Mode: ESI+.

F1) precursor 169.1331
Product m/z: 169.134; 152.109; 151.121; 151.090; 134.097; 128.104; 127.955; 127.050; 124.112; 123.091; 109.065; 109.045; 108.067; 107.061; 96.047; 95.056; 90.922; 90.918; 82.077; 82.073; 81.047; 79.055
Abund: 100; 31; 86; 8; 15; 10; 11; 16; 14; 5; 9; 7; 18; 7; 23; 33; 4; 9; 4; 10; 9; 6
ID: Mass differences fit H2O + NH3 to 134.097, CH3NO to 124.112. C9H17N2O+; most likely C9H16N2O as [M+H]+. No structure assigned. Retention 28 s.

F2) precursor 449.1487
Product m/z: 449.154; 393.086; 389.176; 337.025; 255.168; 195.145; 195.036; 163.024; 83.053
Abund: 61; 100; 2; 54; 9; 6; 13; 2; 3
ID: Mass differences fit C4H8 to 393.086. Formula candidates: C20H25N4O6S+ (score 0.32, explains 81%). Retention 29 s.

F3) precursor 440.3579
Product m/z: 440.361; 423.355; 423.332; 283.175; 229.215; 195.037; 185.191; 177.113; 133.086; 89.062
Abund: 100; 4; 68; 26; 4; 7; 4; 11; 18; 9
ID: Mass differences fit NH3 to 423.332. Fragment formulas: 423.332 C22H47O7+, 283.175 C12H27O7+, 177.113 C8H17O4+, 133.086 C6H13O3+. Tentatively CCCCCCCCCCOCCOCCOCCOCCOCCOCCO or a related isomer (C22H46O7, [M+NH4]+). Class: Organooxygen compounds. (p = 0.60). Retention 71 s.
Ranked candidates for C22H46O7 [M+NH4]+: CCCCCCCCCCOCCOCCOCCOCCOCCOCCO (60%); CC(C)CCCCCCCOCCOCCOCCOCCOCCOCCO (5%); CCCCCC(CCC)COCCOCCOCCOCCOCCOCCO (3%); not listed (32%)

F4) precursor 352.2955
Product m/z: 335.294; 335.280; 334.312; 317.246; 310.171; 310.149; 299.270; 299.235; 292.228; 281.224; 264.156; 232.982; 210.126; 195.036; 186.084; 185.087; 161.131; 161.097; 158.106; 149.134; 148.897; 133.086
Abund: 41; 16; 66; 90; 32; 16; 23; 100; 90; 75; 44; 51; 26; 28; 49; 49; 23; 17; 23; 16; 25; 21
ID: Small ions: 149.134 C11H17+, 133.086 C6H13O3+. Formula candidates: C20H38N3O2+ (score 0.10, explains 41%). Retention 56 s.

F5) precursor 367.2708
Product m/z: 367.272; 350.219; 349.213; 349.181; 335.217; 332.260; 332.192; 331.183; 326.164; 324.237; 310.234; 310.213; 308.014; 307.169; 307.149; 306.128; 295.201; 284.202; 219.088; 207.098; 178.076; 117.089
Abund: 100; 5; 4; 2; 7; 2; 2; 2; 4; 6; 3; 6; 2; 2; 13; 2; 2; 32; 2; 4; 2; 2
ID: Not annotated. Retention 32 s.

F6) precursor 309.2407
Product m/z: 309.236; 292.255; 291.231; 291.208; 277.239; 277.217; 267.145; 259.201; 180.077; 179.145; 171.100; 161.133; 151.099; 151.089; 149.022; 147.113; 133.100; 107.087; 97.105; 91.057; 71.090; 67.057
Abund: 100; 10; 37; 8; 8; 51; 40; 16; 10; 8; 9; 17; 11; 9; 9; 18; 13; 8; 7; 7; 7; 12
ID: Mass differences fit H2O to 291.231. Small ions: 147.113 C6H15N2O2+. Retention 68 s.

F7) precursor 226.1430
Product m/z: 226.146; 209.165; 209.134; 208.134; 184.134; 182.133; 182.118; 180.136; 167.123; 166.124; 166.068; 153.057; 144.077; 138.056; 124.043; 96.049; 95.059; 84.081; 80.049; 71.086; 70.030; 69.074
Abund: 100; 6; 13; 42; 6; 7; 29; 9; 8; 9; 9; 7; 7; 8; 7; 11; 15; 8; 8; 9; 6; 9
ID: Small ions: 138.056 C7H8NO2+, 84.081 C5H10N+, 80.049 C5H6N+, 71.086 C5H11+. Retention 31 s.

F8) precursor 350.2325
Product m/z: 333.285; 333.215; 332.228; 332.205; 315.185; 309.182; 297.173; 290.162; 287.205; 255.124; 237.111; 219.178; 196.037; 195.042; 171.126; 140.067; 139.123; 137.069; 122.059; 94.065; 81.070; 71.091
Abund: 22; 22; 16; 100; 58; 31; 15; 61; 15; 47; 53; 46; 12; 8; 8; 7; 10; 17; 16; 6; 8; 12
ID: Small ions: 139.123 C8H15N2+, 94.065 C6H8N+, 81.070 C6H9+. Retention 31 s.

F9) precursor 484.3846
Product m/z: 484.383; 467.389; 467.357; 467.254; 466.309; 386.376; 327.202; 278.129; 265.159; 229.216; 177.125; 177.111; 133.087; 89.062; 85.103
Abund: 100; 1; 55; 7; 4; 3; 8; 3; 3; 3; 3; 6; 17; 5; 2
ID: Mass differences fit NH3 to 467.357. Ion formula probably C24H54NO8+. The call may need more than this one scan. (p = 0.66). Retention 71 s.
Ranked candidates for C24H50O8 [M+NH4]+: CCCCCCCCCCC(O)COCCOCCOCCOCCOCCOCCO (31%); not listed (69%)

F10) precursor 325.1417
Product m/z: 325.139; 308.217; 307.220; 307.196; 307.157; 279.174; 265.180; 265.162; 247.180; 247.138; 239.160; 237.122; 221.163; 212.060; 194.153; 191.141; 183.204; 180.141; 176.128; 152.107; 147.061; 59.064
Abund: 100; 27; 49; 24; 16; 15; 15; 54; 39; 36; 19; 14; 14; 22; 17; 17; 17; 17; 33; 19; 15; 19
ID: Not annotated. Retention 28 s.

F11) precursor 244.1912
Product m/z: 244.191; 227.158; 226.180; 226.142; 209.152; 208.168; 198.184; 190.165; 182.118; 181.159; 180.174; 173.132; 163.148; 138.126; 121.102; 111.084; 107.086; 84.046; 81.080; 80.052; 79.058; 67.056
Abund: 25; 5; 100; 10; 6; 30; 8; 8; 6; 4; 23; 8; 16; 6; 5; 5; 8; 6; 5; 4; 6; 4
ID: Mass differences fit H2O to 226.180. Small ions: 173.132 C13H17+. Retention 28 s.

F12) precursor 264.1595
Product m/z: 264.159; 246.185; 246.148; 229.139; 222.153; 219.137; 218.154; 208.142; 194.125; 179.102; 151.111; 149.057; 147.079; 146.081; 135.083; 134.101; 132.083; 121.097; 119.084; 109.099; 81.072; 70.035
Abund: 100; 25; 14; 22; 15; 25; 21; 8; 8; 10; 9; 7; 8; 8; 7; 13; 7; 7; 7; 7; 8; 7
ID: Mass differences fit CH2O2 to 218.154. Assigned ions: 218.154 C14H20NO+, 151.111 C10H15O+, 146.081 C6H12NO3+. Ion formula probably C15H22NO3+. Retention 31 s.

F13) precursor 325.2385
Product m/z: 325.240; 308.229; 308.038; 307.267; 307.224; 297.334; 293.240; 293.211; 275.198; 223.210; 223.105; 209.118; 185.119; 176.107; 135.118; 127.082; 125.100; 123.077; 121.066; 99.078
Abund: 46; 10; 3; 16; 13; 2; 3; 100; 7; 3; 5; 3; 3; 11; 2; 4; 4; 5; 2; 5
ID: Formula candidates: C19H33O4+ (score 0.10, explains 28%). Retention 76 s.

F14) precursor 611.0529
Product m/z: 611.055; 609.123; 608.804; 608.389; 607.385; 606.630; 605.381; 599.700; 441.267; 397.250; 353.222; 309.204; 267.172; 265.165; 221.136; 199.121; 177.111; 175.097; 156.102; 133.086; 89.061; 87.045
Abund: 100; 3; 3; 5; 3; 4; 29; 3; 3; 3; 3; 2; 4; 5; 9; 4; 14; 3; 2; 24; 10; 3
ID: Small ions: 133.086 C6H13O3+, 87.045 C4H7O2+. Retention 20 s.

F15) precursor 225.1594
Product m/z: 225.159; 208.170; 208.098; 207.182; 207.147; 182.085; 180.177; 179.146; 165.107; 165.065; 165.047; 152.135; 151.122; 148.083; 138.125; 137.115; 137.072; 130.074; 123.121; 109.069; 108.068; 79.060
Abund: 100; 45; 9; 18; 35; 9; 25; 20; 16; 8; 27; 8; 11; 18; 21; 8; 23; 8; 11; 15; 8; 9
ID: Ion formula probably C12H21N2O2+. Retention 31 s.

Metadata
Study organism: Homo sapiens/Rattus norvegicus
Sample: method: QTOF positive mode
Project: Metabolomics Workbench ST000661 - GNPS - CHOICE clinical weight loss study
